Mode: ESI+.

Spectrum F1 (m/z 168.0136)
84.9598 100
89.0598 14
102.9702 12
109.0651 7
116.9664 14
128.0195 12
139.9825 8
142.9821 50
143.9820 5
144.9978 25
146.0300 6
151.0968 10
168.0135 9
No annotation. Elutes at 1.1 min.

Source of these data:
Instrument: Q Exactive
Study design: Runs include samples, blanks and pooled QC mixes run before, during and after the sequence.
Dataset: Laboratory UC Berkeley Metabolomics
Tags: metabolomics, LC/MS
Accession: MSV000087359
